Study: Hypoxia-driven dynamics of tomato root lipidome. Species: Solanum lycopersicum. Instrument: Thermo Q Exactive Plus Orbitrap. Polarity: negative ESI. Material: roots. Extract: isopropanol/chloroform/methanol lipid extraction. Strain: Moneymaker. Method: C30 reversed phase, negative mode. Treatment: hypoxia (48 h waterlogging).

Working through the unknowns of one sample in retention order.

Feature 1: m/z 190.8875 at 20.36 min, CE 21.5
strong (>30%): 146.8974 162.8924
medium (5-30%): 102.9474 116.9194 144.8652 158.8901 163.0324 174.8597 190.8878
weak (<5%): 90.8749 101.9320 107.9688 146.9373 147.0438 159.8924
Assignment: Likely inorganic or metal-containing ion.

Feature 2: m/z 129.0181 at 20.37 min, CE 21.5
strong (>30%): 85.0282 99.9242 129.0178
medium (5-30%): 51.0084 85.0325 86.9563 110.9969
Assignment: Likely inorganic or metal-containing ion. This scan alone may not settle the call. The spectrum may be mixed.

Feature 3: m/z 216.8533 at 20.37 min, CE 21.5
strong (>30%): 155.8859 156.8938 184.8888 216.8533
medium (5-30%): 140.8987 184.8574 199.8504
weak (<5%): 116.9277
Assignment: Likely inorganic or metal-containing ion. The spectrum may be mixed.

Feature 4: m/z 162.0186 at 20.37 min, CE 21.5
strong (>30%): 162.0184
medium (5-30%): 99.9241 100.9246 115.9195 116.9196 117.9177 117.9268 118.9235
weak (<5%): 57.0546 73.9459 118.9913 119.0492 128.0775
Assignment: Likely inorganic or metal-containing ion. The spectrum may be mixed.

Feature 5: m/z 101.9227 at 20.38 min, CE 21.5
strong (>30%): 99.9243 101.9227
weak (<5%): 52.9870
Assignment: Likely inorganic or metal-containing ion. This scan alone may not settle the call. The spectrum may be mixed.

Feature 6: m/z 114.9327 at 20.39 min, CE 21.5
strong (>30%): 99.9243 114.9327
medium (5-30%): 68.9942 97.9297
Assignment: Likely inorganic or metal-containing ion. This scan alone may not settle the call.

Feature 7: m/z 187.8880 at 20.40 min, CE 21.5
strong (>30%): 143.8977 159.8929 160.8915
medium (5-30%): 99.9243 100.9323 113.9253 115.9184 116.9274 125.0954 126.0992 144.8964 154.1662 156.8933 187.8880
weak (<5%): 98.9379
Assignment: Likely inorganic or metal-containing ion.

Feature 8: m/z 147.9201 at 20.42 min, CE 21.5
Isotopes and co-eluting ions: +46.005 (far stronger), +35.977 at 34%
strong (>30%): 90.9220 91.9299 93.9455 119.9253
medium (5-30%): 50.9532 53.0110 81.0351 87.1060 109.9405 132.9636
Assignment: Likely inorganic or metal-containing ion.

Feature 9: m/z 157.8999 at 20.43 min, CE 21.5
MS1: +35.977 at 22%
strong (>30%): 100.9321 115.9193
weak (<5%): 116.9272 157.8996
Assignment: Likely inorganic or metal-containing ion.

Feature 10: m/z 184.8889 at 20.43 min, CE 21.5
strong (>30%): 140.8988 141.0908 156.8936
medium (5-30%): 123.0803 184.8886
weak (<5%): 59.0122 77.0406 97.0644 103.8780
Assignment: Likely inorganic or metal-containing ion. This scan alone may not settle the call. The spectrum may be mixed.

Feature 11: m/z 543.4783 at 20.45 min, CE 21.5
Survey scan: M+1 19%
strong (>30%): 543.4786 [C36H63O3- precursor]
medium (5-30%): 499.4879 [C35H63O- (CO2 lost)]
weak (<5%): 91.9215 119.9800
Assignment: Best ion formula, uncertain: C36H63O3-.

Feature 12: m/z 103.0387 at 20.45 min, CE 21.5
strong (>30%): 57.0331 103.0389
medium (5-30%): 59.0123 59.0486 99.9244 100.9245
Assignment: Precursor loses CH2O2 to 57.0331. Formula: undetermined. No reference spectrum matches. The spectrum may be mixed.

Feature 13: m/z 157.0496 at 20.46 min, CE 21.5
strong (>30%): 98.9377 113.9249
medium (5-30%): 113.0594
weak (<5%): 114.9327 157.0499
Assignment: Likely inorganic or metal-containing ion. The spectrum may be mixed.

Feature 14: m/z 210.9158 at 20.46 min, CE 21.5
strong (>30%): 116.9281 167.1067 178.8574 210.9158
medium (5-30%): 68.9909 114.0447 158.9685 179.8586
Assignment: Likely inorganic or metal-containing ion.

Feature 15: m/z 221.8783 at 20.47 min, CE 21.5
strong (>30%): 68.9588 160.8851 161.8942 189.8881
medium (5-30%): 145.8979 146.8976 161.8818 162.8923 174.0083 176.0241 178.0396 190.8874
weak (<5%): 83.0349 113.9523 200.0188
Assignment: Likely inorganic or metal-containing ion.

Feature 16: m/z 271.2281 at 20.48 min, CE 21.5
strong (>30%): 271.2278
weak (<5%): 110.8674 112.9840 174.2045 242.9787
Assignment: Best ion formula, uncertain: C16H31O3-.

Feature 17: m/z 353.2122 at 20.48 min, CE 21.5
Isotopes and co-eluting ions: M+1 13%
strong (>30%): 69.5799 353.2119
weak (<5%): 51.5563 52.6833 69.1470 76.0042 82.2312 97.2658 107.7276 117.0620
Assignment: The ion is C23H29O3-. This scan alone may not settle the call.

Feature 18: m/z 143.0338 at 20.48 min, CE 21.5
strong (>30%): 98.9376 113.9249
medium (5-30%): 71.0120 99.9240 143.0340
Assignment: Likely inorganic or metal-containing ion. The spectrum may be mixed.

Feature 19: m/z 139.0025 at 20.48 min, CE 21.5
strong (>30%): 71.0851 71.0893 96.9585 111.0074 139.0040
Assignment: Best ion formula, uncertain: C6H3O4-.
